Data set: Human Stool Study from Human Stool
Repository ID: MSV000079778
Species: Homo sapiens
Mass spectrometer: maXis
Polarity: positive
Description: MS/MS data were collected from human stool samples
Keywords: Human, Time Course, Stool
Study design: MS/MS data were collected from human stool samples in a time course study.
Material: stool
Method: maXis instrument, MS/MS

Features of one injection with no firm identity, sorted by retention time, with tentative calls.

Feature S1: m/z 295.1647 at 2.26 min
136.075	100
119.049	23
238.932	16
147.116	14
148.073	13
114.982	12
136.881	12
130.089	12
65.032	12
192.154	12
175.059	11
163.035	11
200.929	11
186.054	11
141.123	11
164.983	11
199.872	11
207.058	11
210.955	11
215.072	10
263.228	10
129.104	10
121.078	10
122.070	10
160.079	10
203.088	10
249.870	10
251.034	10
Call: Ion C15H23N2O4+, likely [M+H]+ of C15H22N2O4; structure open. A better scan would help confirm this. (p = 0.81).
Peaks:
  147.116: C11H15+
  136.075: C8H10NO+
  130.089: C6H12NO2+
  129.104: C6H13N2O+
  121.078: C7H9N2+
  119.049: C8H7O+

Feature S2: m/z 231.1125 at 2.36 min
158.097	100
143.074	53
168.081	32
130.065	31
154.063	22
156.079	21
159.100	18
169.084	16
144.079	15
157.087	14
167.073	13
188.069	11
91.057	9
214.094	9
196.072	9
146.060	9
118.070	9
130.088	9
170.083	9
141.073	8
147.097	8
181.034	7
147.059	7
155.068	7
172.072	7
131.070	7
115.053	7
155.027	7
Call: Likely Tetrahydroharman-3-carboxylic acid, CC1NC(C(=O)O)Cc2c1[nH]c1ccccc21 (C13H14N2O2, [M+H]+). Class: Harmala alkaloids. (p = 0.70).
Ranked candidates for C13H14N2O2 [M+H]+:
  Tetrahydroharman-3-carboxylic acid, CC1NC(C(=O)O)Cc2c1[nH]c1ccccc21: 0.70
  CC1c2c([nH]c3ccccc23)CNC1C(=O)O: 0.04
  other: 0.26
Peaks:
  188.069: C11H10NO2+ loss of C2H5N
  168.081: C12H10N+ loss of CH5NO2
  158.097: C11H12N+ loss of C2H3NO2
  146.060: C9H8NO+ loss of C4H7NO
  130.065: C9H8N+ indolylmethyl (quinolinium)

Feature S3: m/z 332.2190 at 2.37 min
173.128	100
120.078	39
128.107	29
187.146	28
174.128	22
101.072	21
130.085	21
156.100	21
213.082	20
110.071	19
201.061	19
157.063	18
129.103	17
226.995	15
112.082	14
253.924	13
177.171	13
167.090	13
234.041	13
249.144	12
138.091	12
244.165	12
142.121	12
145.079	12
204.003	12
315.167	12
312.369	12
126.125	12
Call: Ion C15H30N3O5+, likely [M+H]+ of C15H29N3O5; structure open. A better scan would help confirm this. (p = 0.90).
Peaks:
  249.144: C10H21N2O5+ loss of C5H9N
  244.165: C11H22N3O3+ loss of C4H8O2
  187.146: C9H19N2O2+
  174.128: C12H16N+
  173.128: C8H17N2O2+
  157.063: C6H9N2O3+
  138.091: C8H12NO+
  130.085: C6H12NO2+
  129.103: C6H13N2O+
  128.107: C7H14NO+
  120.078: C3H10N3O2+
  110.071: C5H8N3+
  101.072: C4H9N2O+

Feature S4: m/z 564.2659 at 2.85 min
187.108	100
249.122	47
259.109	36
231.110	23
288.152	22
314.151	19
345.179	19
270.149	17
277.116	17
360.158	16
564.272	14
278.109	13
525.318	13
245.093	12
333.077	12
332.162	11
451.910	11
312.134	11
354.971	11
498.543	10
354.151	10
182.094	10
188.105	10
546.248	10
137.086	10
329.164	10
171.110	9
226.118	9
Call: Ion C26H38N5O9+, likely [M+H]+ of C26H37N5O9; structure open. Class: Polypeptides. A better scan would help confirm this. (p = 0.90).
Ranked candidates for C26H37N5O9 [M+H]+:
  CC(NC(=O)C1CCCN1C(=O)C(NC(=O)C(Cc1ccccc1)NC(=O)C(N)CCC(=O)O)C(C)O)C(=O)O (in silico): 0.18
  other: 0.82
Peaks:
  564.272: C26H38N5O9+ precursor
  332.162: C17H22N3O4+
  278.109: C8H16N5O6+
  277.116: C9H17N4O6+
  259.109: C14H15N2O3+
  245.093: C13H13N2O3+
  231.110: C8H15N4O4+
  187.108: C8H15N2O3+

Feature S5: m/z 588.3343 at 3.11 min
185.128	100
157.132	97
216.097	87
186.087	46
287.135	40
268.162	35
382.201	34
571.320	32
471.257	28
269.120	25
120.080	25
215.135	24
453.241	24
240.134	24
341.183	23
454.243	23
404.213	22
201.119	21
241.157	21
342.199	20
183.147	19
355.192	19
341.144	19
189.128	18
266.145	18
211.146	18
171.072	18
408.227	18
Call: Ion C25H46N7O9+, likely [M+H]+ of C25H45N7O9; structure open. A better scan would help confirm this. (p = 0.86).
Peaks:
  453.241: C21H33N4O7+
  342.199: C11H28N5O7+
  268.162: C8H22N5O5+
  266.145: C8H20N5O5+
  189.128: C13H17O+
  186.087: C7H12N3O3+
  185.128: C9H17N2O2+
  120.080: C8H10N+

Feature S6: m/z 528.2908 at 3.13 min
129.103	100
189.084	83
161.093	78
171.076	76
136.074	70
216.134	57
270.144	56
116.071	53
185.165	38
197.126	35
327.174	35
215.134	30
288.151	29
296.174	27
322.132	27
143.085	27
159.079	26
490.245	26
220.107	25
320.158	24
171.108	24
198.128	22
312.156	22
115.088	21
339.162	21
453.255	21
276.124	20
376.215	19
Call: Small ions: 116.071 C5H10NO2+, 115.088 C5H11N2O+.

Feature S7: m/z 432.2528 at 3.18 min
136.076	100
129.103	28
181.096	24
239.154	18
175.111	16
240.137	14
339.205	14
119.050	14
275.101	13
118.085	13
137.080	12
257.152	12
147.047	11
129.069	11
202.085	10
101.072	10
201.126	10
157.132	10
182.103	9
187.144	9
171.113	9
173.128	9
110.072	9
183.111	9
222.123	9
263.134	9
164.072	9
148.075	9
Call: Small ions: 118.085 C5H12NO2+, 101.072 C4H9N2O+.

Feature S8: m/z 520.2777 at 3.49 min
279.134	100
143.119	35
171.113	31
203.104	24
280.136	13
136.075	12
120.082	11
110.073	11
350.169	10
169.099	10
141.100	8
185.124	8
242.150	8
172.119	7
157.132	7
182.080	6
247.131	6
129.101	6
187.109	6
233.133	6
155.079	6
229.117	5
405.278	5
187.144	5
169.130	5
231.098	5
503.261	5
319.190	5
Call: Best ion formula, uncertain: C25H38N5O7+. (p = 0.73).
Peaks:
  405.278: C23H37N2O4+
  242.150: C11H20N3O3+
  233.133: C18H17+
  231.098: C9H15N2O5+
  203.104: C8H15N2O4+
  187.144: C9H19N2O2+
  187.109: C8H15N2O3+
  171.113: C8H15N2O2+
  169.099: C8H13N2O2+
  143.119: C7H15N2O+
  136.075: C8H10NO+
  120.082: C8H10N+

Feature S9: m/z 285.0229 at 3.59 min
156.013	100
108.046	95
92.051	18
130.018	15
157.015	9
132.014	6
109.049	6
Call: Likely Sulfachloropyridazine, Nc1ccc(S(=O)(=O)Nc2ccc(Cl)nn2)cc1 (C10H9ClN4O2S, [M+H]+). Class: Benzene and substituted derivatives. (p = 0.84).
Ranked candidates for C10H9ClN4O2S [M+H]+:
  Sulfachloropyridazine, Nc1ccc(S(=O)(=O)Nc2ccc(Cl)nn2)cc1: 0.84
  Sulfaclozine, Nc1ccc(S(=O)(=O)Nc2cncc(Cl)n2)cc1: 0.06
  other: 0.10
Peaks:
  156.013: C6H6NO2S+
  132.014: C4H6NO2S+
  130.018: C4H5ClN3+
  92.051: C6H6N+

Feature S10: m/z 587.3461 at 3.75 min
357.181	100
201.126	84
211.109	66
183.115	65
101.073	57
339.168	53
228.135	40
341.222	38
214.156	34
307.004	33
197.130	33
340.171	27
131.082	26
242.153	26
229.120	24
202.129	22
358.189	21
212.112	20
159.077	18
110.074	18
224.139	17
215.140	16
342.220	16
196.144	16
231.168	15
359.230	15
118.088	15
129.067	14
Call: Ion C26H47N6O9+, likely [M+H]+ of C26H46N6O9; structure open. Class: Carboxylic acids and derivatives. A better scan would help confirm this. (p = 0.91).
Peaks:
  358.189: C17H28NO7+
  357.181: C15H25N4O6+
  340.171: C12H26N3O8+
  228.135: C10H18N3O3+
  224.139: C11H18N3O2+
  215.140: C10H19N2O3+
  214.156: C10H20N3O2+
  211.109: C10H15N2O3+
  197.130: C10H17N2O2+
  183.115: C9H15N2O2+
  159.077: C6H11N2O3+
  131.082: C5H11N2O2+
  129.067: C5H9N2O2+
  118.088: C5H12NO2+
  101.073: C4H9N2O+

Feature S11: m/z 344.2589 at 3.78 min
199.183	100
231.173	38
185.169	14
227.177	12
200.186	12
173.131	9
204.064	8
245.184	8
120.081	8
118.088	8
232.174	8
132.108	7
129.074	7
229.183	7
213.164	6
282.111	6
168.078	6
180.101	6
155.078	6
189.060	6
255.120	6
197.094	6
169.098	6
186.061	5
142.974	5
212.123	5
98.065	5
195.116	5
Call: Best ion formula, uncertain: C22H34NO2+. Much of the strong signal is not assigned to this ion.

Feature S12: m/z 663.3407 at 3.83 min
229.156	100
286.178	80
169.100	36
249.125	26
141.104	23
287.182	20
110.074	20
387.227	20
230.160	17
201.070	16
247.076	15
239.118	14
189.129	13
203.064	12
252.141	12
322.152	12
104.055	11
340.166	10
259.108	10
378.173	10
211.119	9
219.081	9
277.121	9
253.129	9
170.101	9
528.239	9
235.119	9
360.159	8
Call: Best ion formula, uncertain: C31H47N6O10+. A better scan would help confirm this. (p = 0.73).
Ranked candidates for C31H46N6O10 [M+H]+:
  CC(NC(=O)C1CCCN1C(=O)C(NC(=O)C(Cc1ccccc1)NC(=O)C(N)CCC(=O)O)C(C)O)C(=O)NC(C(=O)O)C(C)C (in silico): 0.12
  other: 0.88
Peaks:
  528.239: C27H34N3O8+
  378.173: C23H24NO4+
  259.108: C14H15N2O3+
  252.141: C17H18NO+
  249.125: C13H17N2O3+
  239.118: C15H15N2O+
  229.156: C11H21N2O3+
  219.081: C16H11O+
  201.070: C16H9+
  189.129: C13H17O+
  169.100: C8H13N2O2+
  141.104: C7H13N2O+

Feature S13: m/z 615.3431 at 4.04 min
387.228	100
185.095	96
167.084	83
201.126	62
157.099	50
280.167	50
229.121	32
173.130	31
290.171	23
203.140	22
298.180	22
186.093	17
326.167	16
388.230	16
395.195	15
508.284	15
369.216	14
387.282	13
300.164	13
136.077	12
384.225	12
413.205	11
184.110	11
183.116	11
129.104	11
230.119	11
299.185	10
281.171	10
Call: Ion C27H47N6O10+, likely [M+H]+ of C27H46N6O10; structure open. (p = 0.71).
Peaks:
  290.171: C12H24N3O5+
  280.167: C14H22N3O3+
  230.119: C14H16NO2+
  203.140: C9H19N2O3+
  186.093: C12H12NO+
  184.110: C8H14N3O2+
  183.116: C14H15+
  173.130: C8H17N2O2+
  167.084: C8H11N2O2+
  157.099: C7H13N2O2+
  136.077: C8H10NO+
  129.104: C6H13N2O+

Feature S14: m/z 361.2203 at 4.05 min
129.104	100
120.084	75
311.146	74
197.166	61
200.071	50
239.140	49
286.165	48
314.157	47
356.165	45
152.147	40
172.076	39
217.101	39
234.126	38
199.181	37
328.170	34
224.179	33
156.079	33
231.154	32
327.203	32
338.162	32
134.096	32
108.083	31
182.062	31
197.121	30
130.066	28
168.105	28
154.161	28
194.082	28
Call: Small ions: 154.161 C10H20N+, 108.083 C7H10N+.

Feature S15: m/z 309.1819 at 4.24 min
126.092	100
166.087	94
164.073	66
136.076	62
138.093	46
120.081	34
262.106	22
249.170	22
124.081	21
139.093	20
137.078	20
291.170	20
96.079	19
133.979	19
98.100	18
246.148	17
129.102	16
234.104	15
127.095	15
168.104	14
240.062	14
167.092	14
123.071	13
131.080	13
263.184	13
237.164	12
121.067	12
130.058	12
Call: Best ion formula, uncertain: C16H25N2O4+. (p = 0.84).
Peaks:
  291.170: C16H23N2O3+ loss of H2O
  246.148: C15H20NO2+ loss of CH5NO2
  168.104: C9H14NO2+
  166.087: C9H12NO2+
  164.073: C9H10NO2+
  138.093: C8H12NO+
  136.076: C8H10NO+
  129.102: C6H13N2O+
  126.092: C7H12NO+
  120.081: C8H10N+
